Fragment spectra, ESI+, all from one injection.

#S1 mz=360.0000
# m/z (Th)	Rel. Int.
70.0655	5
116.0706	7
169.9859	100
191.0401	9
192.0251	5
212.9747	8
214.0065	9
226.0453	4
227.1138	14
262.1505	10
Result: Fragments with one fitting formula: 116.0706 C5H10NO2+, 70.0655 C4H8N+. RT = 20 s

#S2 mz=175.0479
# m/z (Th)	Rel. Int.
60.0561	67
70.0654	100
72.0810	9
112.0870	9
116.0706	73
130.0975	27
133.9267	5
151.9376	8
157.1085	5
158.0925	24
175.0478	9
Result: Composition C7H8N2NaO2+; not identified further. This ion alone may not settle the call. RT = 22 s

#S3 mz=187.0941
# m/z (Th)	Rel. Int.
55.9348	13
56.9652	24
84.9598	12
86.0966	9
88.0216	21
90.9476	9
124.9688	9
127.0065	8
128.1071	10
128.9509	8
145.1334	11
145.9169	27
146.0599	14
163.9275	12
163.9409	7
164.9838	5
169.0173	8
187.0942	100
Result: No confident match or formula. RT = 40 s

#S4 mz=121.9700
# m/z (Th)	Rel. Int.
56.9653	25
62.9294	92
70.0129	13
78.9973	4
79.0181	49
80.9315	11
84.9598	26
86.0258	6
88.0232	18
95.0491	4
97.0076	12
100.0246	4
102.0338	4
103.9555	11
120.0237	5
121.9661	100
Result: Reads as inorganic or metal-containing ion. RT = 58 s

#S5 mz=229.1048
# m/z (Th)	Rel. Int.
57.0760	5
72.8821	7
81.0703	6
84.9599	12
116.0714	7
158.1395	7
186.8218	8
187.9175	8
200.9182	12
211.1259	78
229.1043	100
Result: Unknown. RT = 129 s

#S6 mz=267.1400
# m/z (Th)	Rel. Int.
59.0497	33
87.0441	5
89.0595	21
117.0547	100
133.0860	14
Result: Fragments with one fitting formula: 89.0595 C4H9O2+, 59.0497 C3H7O+. Commonly read as 89.0595 (polyethylene glycol unit), though other structures fit. RT = 131 s

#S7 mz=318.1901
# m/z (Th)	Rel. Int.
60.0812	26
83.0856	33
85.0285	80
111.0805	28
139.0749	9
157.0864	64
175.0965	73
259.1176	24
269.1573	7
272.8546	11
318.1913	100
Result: Tentatively the lipid CAR 8:1;O2 (C15H27NO6, [M+H]+). RT = 137 s.
Assigned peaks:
- m/z 60.0812 C3H10N+
- m/z 83.0856 C6H11+
- m/z 85.0285 C4H5O2+
- m/z 111.0805 C7H11O+
- m/z 139.0749 C8H11O2+ (C7H17NO4 lost)
- m/z 157.0864 C8H13O3+ (C7H15NO3 lost)
- m/z 175.0965 C8H15O4+ (C7H13NO2 lost)
- m/z 259.1176 C12H19O6+ (C3H9N lost)
- m/z 318.1913 C15H28NO6+ (precursor)

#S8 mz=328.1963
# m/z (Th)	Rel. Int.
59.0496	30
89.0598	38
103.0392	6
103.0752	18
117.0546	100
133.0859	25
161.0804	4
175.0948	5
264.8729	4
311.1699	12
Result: [M+NH4]+ of C13H26O8, probably COC(=O)COCCOCCOCCOCCOCCO. RT = 151 s.
Assigned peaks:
- m/z 59.0496 C3H7O+
- m/z 89.0598 C4H9O2+ (piece *CCOCCO)
- m/z 103.0392 C4H7O3+
- m/z 103.0752 C5H11O2+
- m/z 117.0546 C5H9O3+
- m/z 133.0859 C6H13O3+ (piece *CCOCCOCCO)
- m/z 161.0804 C7H13O4+ (C6H17NO4 lost)
- m/z 311.1699 C13H27O8+ (NH3 lost)
Ranked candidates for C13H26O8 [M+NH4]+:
- COC(=O)COCCOCCOCCOCCOCCO: 71%
- none of these: 29%

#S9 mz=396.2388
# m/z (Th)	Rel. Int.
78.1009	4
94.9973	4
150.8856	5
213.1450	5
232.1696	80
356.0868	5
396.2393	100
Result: Ranked ion formulas (unconfirmed): C21H34NO6+, score 0.28. RT = 180 s

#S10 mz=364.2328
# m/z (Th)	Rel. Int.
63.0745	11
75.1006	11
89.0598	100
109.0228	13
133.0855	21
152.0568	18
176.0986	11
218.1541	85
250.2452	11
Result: Tentative composition C17H34NO7+. RT = 184 s.
Assigned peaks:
- m/z 89.0598 C4H9O2+
- m/z 133.0855 C6H13O3+
- m/z 218.1541 C14H20NO+ (C3H14O6 lost)

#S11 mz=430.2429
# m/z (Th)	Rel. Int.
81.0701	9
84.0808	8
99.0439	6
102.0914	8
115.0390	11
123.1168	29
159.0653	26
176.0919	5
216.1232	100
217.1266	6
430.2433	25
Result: [M+H]+ of C21H35NO8, probably COC(=O)CCC(=O)OCCN1C(C)(C)CC(OC(=O)CCC(=O)OC)CC1(C)C. RT = 186 s.
Assigned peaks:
- m/z 81.0701 C6H9+
- m/z 84.0808 C5H10N+ tetrahydropyridinium (piperidine type)
- m/z 99.0439 C5H7O2+
- m/z 102.0914 C5H12NO+
- m/z 115.0390 C5H7O3+ (piece *C(=O)CCC(=O)OC)
- m/z 123.1168 C9H15+
- m/z 159.0653 C7H11O4+ (piece *CCOC(=O)CCC(=O)OC)
- m/z 176.0919 C7H14NO4+
- m/z 216.1232 C10H18NO4+
- m/z 430.2433 C21H36NO8+ (precursor)
Ranked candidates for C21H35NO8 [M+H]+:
- COC(=O)CCC(=O)OCCN1C(C)(C)CC(OC(=O)CCC(=O)OC)CC1(C)C: 78%
- none of these: 22%

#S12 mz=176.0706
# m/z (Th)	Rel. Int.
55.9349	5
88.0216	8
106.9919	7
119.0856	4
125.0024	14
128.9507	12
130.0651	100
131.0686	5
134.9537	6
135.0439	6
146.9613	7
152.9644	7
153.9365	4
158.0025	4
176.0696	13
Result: [M+H]+ of C10H9NO2, probably Indole-3-acetic acid, O=C(O)Cc1c[nH]c2ccccc12. RT = 193 s.
Assigned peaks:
- m/z 130.0651 C9H8N+ indolylmethyl (quinolinium)
- m/z 135.0439 C8H7O2+ (C2H3N lost)
- m/z 176.0696 C10H10NO2+ (precursor)
Ranked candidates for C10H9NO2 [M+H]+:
- Indole-3-acetic acid, O=C(O)Cc1c[nH]c2ccccc12: 77%
- none of these: 23%

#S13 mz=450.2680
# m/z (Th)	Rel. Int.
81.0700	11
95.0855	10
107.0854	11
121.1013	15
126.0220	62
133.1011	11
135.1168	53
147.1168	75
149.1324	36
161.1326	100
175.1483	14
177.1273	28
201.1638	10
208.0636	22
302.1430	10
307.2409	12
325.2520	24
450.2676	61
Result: Tentatively CC(CC(=O)NCCS(=O)(=O)O)C1CCC2C3C(O)CC4CC(O)CCC4(C)C3CCC12C or a related isomer (C25H43NO6S, [M+H-2H2O]+). Likely class: Steroids and steroid derivatives. RT = 226 s.
Assigned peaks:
- m/z 81.0700 C6H9+
- m/z 95.0855 C7H11+
- m/z 107.0854 C8H11+
- m/z 121.1013 C9H13+
- m/z 126.0220 C2H8NO3S+
- m/z 133.1011 C10H13+
- m/z 135.1168 C10H15+
- m/z 147.1168 C11H15+
- m/z 149.1324 C11H17+
- m/z 161.1326 C12H17+
- m/z 175.1483 C13H19+
- m/z 177.1273 C12H17O+
- m/z 201.1638 C15H21+
- m/z 208.0636 C7H14NO4S+
- m/z 302.1430 C14H24NO4S+ (C11H16 lost)
- m/z 307.2409 C23H31+ (C2H9NO4S lost)
- m/z 325.2520 C23H33O+ (C2H7NO3S lost)
- m/z 450.2676 C25H40NO4S+ (precursor)

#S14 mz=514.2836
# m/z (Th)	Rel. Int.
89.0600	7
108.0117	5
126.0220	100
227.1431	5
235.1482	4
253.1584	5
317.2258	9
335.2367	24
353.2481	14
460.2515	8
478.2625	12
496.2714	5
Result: Tentatively 7-oxo-taurodeoxycholate, CC(CCC(=O)NCCS(=O)(=O)O)C1CCC2C3C(=O)CC4CC(O)CCC4(C)C3CC(O)C12C (C26H43NO7S, [M+H]+). RT = 231 s.
Assigned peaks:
- m/z 108.0117 C2H6NO2S+
- m/z 126.0220 C2H8NO3S+
- m/z 227.1431 C16H19O+
- m/z 235.1482 C18H19+
- m/z 253.1584 C18H21O+
- m/z 317.2258 C24H29+ (C2H15NO7S lost)
- m/z 335.2367 C24H31O+ (C2H13NO6S lost)
- m/z 353.2481 C24H33O2+ (C2H11NO5S lost)
- m/z 460.2515 C26H38NO4S+ (3 H2O lost)
- m/z 478.2625 C26H40NO5S+ (2 H2O lost)
- m/z 496.2714 C26H42NO6S+ (H2O lost)
Ranked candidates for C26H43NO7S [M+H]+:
- 7-oxo-taurodeoxycholate, CC(CCC(=O)NCCS(=O)(=O)O)C1CCC2C3C(=O)CC4CC(O)CCC4(C)C3CC(O)C12C: 52%
- none of these: 48%

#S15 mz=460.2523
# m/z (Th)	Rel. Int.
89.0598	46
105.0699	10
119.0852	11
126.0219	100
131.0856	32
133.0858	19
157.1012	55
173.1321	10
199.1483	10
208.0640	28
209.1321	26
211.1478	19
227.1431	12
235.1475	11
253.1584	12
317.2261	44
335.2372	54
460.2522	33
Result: Tentative composition C26H38NO4S+. RT = 245 s.
Assigned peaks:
- m/z 105.0699 C8H9+
- m/z 119.0852 C9H11+
- m/z 126.0219 C2H8NO3S+
- m/z 131.0856 C10H11+
- m/z 157.1012 C12H13+
- m/z 173.1321 C13H17+
- m/z 199.1483 C15H19+
- m/z 208.0640 C7H14NO4S+
- m/z 209.1321 C16H17+
- m/z 211.1478 C16H19+
- m/z 227.1431 C16H19O+
- m/z 235.1475 C18H19+
- m/z 253.1584 C18H21O+
- m/z 317.2261 C24H29+ (C2H9NO4S lost)
- m/z 335.2372 C24H31O+ (C2H7NO3S lost)
- m/z 460.2522 C26H38NO4S+ (precursor)

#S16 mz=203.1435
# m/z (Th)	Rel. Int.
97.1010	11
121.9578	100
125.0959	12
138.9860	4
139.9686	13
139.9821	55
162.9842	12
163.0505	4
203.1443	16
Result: Mass differences fit C6H6 to 125.0959. Fragments with one fitting formula: 125.0959 C8H13O+, 97.1010 C7H13+. RT = 247 s

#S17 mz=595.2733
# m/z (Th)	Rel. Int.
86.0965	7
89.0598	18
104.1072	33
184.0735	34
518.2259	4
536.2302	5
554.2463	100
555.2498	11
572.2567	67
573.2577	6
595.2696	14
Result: Fragments with one fitting formula: 104.1072 C5H14NO+, 89.0598 C4H9O2+, 86.0965 C5H12N+. Commonly read as 104.1072 (choline), 89.0598 (polyethylene glycol unit), though other structures fit. RT = 248 s

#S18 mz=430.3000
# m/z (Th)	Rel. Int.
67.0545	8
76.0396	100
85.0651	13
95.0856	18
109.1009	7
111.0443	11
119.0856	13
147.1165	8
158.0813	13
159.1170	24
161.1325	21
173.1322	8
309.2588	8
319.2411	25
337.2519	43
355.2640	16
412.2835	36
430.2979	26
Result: Fragments with one fitting formula: 173.1322 C13H17+, 161.1325 C12H17+, 159.1170 C12H15+, 158.0813 C7H12NO3+, 147.1165 C11H15+, 119.0856 C9H11+, 111.0443 C6H7O2+, 109.1009 C8H13+, 95.0856 C7H11+, 85.0651 C5H9O+, 76.0396 C2H6NO2+, 67.0545 C5H7+. RT = 249 s

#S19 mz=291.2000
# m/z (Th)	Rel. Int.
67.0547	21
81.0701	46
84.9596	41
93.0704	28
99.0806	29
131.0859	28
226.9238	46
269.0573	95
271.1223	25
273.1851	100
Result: Fragments with one fitting formula: 99.0806 C6H11O+, 81.0701 C6H9+, 67.0547 C5H7+. RT = 256 s

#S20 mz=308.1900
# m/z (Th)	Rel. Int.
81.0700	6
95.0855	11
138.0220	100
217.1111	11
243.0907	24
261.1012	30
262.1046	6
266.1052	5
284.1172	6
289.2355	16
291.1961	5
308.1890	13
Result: Fragments with one fitting formula: 95.0855 C7H11+, 81.0700 C6H9+. RT = 274 s

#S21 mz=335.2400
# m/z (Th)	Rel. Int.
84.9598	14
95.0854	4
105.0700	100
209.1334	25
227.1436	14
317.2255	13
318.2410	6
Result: Fragments with one fitting formula: 105.0700 C8H9+. Ranked ion formulas (unconfirmed): C21H35OS+, score 0.33. RT = 278 s

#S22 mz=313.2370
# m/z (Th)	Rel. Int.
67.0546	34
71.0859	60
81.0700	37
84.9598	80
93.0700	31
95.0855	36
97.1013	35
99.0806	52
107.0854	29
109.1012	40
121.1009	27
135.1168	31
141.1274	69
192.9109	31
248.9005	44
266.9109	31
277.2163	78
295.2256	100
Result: C18H33O4+; most likely C18H32O4 as [M+H]+. No structure assigned. RT = 289 s.
Assigned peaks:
- m/z 67.0546 C5H7+
- m/z 71.0859 C5H11+
- m/z 81.0700 C6H9+
- m/z 93.0700 C7H9+
- m/z 95.0855 C7H11+
- m/z 97.1013 C7H13+
- m/z 99.0806 C6H11O+
- m/z 107.0854 C8H11+
- m/z 109.1012 C8H13+
- m/z 121.1009 C9H13+ (C9H20O4 lost)
- m/z 135.1168 C10H15+ (C8H18O4 lost)
- m/z 141.1274 C9H17O+ (C9H16O3 lost)
- m/z 277.2163 C18H29O2+ (2 H2O lost)

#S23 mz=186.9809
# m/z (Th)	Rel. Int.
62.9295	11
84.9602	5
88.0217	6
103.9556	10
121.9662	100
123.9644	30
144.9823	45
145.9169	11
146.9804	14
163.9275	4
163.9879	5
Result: Reads as inorganic or metal-containing ion. RT = 290 s

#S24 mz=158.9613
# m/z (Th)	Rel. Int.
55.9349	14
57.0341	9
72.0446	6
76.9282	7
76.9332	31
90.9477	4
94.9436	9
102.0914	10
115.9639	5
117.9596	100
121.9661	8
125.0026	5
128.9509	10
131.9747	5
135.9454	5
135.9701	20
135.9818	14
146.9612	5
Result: Reads as inorganic or metal-containing ion. RT = 328 s

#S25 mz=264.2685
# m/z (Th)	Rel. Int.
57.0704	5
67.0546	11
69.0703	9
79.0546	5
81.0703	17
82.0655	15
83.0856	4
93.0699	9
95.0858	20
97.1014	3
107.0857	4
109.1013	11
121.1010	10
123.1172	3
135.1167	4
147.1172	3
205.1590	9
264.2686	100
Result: Likely the lipid FA 18:1 amide (C18H35NO, [M+H-H2O]+). RT = 337 s.
Assigned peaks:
- m/z 57.0704 C4H9+
- m/z 67.0546 C5H7+ (C13H27N lost)
- m/z 69.0703 C5H9+ (C13H25N lost)
- m/z 79.0546 C6H7+ (C12H27N lost)
- m/z 81.0703 C6H9+ (C12H25N lost)
- m/z 82.0655 C5H8N+ (C13H26 lost)
- m/z 83.0856 C6H11+ (C12H23N lost)
- m/z 93.0699 C7H9+ (C11H25N lost)
- m/z 95.0858 C7H11+ (C11H23N lost)
- m/z 97.1014 C7H13+ (C11H21N lost)
- m/z 107.0857 C8H11+ (C10H23N lost)
- m/z 109.1013 C8H13+ (C10H21N lost)
- m/z 121.1010 C9H13+ (C9H21N lost)
- m/z 123.1172 C9H15+ (C9H19N lost)
- m/z 135.1167 C10H15+ (C8H19N lost)
- m/z 264.2686 C18H34N+ (precursor)

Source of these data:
Source: Mus musculus
Instrument: Q Exactive
Material: serum
Treatment: control (no sleep deprivation)
Strain: C57BL/6N
Extract: methanol-water (4:1)
Health: healthy
Method: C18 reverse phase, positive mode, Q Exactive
Project: ONR Primary - plasma
Repository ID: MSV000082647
